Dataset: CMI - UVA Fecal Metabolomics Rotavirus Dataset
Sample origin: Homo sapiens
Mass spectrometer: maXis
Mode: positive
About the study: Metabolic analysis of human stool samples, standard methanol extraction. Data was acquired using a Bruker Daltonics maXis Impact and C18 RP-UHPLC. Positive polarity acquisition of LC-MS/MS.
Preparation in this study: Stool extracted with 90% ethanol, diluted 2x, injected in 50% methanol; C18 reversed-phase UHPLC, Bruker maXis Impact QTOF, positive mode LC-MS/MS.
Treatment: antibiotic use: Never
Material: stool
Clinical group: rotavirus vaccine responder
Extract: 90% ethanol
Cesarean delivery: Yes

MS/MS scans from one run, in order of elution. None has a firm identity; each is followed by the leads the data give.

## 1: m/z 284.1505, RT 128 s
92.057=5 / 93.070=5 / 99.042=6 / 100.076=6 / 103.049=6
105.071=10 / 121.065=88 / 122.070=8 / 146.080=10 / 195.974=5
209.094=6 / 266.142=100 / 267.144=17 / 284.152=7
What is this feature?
Ion formula probably C14H22NO5+. A better scan would help confirm this.

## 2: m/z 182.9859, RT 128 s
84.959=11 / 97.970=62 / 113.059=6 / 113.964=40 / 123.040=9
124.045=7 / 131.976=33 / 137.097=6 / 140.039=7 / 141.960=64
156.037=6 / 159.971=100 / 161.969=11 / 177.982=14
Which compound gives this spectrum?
Likely inorganic or metal-containing ion. Confidence 0.80.

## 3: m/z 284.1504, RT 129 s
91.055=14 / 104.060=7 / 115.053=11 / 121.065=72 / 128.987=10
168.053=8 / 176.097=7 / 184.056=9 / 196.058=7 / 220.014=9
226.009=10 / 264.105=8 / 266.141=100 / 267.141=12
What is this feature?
Ion formula probably C14H22NO5+.

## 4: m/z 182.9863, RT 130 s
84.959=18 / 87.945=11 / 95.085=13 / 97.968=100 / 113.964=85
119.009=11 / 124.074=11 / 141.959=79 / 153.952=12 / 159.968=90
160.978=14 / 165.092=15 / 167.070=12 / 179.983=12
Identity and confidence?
Likely inorganic or metal-containing ion. Confidence 0.65.

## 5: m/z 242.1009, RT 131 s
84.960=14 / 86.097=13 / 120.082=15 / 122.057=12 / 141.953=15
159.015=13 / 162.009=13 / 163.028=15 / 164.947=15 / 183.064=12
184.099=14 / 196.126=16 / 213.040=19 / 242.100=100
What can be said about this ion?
Composition C9H17NNaO5+; not identified further. This ion alone may not settle the call.

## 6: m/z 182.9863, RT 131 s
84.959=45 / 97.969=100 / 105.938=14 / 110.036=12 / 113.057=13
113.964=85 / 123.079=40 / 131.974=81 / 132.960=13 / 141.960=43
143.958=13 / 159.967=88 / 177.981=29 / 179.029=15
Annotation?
Likely inorganic or metal-containing ion. A better scan would help confirm this. Confidence 0.77.

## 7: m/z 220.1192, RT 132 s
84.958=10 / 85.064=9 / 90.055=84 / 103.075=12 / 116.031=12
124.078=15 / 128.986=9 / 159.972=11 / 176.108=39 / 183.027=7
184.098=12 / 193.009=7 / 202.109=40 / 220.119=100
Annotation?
[M+H]+ of C9H17NO5; a weak lead is pantothenic acid, CC(C)(CO)C(O)C(=O)NCCC(=O)O or something close to it.

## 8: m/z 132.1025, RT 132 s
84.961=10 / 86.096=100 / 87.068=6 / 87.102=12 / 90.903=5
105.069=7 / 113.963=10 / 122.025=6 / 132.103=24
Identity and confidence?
[M+H]+ of C6H13NO2; a weak lead is Leucine, CC(C)CC(N)C(=O)O or something close to it. Likely class: Carboxylic acids and derivatives. Confidence 0.60.
Peaks:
86.096 C5H12N+
132.103 C6H14NO2+ precursor
Structure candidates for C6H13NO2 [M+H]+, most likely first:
Leucine, CC(C)CC(N)C(=O)O (60%)
Isoleucine, CCC(C)C(N)C(=O)O (7%)
not listed (33%)

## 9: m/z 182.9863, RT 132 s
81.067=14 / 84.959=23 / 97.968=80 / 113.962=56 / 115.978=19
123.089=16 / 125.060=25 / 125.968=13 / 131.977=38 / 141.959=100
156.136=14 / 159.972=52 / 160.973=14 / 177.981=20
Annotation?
Likely inorganic or metal-containing ion. Confidence 0.65.

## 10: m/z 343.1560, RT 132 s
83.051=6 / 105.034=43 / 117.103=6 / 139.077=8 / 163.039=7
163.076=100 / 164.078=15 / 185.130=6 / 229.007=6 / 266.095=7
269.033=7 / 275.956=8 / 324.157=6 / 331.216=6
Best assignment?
[M+H]+ of C20H22O5; probably Di(propylene glycol) dibenzoate, CC(COCC(C)OC(=O)c1ccccc1)OC(=O)c1ccccc1 or a near isomer. Confidence 0.74.
Peaks:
105.034 C7H5O+
139.077 C8H11O2+
163.039 C9H7O3+
163.076 C10H11O2+
Structure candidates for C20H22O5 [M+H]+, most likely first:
Di(propylene glycol) dibenzoate, CC(COCC(C)OC(=O)c1ccccc1)OC(=O)c1ccccc1 (46%)
2-(2-benzoyloxypropoxy)propyl benzoate, CC(COC(=O)c1ccccc1)OCC(C)OC(=O)c1ccccc1 (7%)
3-(3-benzoyloxypropoxy)propyl benzoate, O=C(OCCCOCCCOC(=O)c1ccccc1)c1ccccc1 (5%)
not listed (42%)

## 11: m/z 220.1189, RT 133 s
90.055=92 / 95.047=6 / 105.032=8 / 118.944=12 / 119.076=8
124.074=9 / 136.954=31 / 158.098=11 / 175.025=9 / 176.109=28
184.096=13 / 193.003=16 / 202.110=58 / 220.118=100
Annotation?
[M+H]+ of C9H17NO5; best candidate, uncertain: pantothenic acid, CC(C)(CO)C(O)C(=O)NCCC(=O)O.

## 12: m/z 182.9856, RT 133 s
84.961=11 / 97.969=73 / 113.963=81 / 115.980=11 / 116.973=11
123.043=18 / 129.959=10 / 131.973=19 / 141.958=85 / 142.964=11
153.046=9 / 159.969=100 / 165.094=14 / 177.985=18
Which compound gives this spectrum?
Likely inorganic or metal-containing ion. Confidence 0.80.

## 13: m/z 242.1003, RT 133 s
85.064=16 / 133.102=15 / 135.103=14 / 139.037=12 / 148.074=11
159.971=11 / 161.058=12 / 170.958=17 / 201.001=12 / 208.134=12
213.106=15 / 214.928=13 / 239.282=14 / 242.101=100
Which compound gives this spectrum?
Composition C9H17NNaO5+; not identified further. This ion alone may not settle the call.

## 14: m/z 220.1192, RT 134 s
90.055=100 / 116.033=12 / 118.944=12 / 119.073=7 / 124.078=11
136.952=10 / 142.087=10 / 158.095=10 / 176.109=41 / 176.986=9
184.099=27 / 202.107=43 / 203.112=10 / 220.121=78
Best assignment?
Losses from the precursor: H2O to 202.107. Low-mass fragments fit 142.087 C7H12NO2+, 90.055 C3H8NO2+.

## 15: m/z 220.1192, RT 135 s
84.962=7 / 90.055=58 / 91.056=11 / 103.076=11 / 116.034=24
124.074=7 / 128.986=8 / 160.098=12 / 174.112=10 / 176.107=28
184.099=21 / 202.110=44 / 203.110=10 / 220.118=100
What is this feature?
[M+H]+ of C9H17NO5; best candidate, uncertain: pantothenic acid, CC(C)(CO)C(O)C(=O)NCCC(=O)O.
